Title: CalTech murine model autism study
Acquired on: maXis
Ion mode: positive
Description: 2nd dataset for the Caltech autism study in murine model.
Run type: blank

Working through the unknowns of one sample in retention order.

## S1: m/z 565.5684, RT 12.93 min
[281.294,10] <C18H37N2+>; [282.278,41] <C18H36NO+>; [283.284,11]; [299.306,9] <C18H39N2O+>; [300.302,3]; [301.290,2]; [309.326,8] <C20H41N2+>; [310.311,50] <C20H40NO+>; [311.316,12]; [327.336,11] <C20H43N2O+>; [328.342,3]; [562.327,4]; [562.369,3]; [565.565,100] <C36H73N2O2+ (precursor)>
Tentatively N-[2-(hexadecanoylamino)ethyl]octadecanamide, CCCCCCCCCCCCCCCCCC(=O)NCCNC(=O)CCCCCCCCCCCCCCC or a related isomer (C36H72N2O2, [M+H]+).
Ranked candidates for C36H72N2O2 [M+H]+: N-[2-(hexadecanoylamino)ethyl]octadecanamide, CCCCCCCCCCCCCCCCCC(=O)NCCNC(=O)CCCCCCCCCCCCCCC: 54% | something else: 46%

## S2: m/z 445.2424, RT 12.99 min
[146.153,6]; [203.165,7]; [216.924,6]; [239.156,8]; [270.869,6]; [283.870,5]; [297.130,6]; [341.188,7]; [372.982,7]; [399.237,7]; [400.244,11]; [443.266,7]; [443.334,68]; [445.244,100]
Precursor loses CH2O2 to 399.237. Formula: undetermined. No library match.

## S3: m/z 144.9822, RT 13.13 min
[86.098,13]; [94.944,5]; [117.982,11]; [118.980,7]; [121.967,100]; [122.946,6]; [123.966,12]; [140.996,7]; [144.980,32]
Likely inorganic or metal-containing ion.

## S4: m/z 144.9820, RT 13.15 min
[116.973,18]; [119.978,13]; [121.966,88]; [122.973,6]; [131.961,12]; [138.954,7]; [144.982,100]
Likely inorganic or metal-containing ion.

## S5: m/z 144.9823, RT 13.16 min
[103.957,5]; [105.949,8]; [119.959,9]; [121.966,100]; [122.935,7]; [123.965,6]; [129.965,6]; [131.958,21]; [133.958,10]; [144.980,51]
Likely inorganic or metal-containing ion.

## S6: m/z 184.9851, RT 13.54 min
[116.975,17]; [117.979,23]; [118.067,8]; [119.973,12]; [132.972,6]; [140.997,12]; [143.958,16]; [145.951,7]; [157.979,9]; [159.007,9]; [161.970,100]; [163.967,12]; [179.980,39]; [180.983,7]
Likely inorganic or metal-containing ion.

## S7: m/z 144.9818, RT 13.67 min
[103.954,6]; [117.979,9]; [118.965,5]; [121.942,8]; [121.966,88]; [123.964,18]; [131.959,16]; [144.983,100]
Likely inorganic or metal-containing ion.

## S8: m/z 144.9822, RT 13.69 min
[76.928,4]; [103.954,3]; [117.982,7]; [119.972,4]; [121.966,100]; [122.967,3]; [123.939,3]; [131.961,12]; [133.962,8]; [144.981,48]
Likely inorganic or metal-containing ion.

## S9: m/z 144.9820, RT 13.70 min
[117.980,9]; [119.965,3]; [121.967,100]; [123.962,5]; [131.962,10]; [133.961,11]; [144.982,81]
Likely inorganic or metal-containing ion.

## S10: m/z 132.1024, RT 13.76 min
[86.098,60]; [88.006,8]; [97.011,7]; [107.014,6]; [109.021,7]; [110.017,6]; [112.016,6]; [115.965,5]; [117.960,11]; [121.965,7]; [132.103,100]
Composition C6H14NO2+; not identified further. A better scan would help confirm this.

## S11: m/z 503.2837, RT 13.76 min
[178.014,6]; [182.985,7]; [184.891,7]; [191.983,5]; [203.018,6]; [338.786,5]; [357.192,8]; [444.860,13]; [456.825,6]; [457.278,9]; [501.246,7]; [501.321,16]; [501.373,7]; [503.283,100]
Precursor loses CH2O2 to 457.278. Formula: undetermined. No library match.

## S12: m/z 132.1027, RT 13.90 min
[85.085,11]; [86.097,85] <C5H12N+>; [98.007,18]; [107.015,10]; [111.017,6]; [114.055,5]; [116.969,9]; [117.953,10]; [121.964,7]; [122.959,7]; [132.102,100] <C6H14NO2+ (precursor)>
Ion formula probably C6H14NO2+. Likely class: Carboxylic acids and derivatives.

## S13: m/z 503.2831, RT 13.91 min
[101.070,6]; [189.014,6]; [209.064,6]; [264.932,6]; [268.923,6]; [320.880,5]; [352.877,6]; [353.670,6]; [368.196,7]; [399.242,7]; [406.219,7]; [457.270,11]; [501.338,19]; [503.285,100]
Formula: undetermined. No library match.

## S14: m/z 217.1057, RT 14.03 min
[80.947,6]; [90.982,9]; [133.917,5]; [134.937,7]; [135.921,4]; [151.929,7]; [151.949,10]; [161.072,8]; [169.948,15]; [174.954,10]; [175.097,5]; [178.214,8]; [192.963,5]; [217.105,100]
Likely inorganic or metal-containing ion. A better scan would help confirm this.

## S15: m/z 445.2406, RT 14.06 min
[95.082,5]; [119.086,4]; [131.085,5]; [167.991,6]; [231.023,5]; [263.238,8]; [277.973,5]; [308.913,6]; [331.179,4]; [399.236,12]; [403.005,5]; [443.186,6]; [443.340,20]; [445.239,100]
Precursor loses CH2O2 to 399.236. Formula: undetermined. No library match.
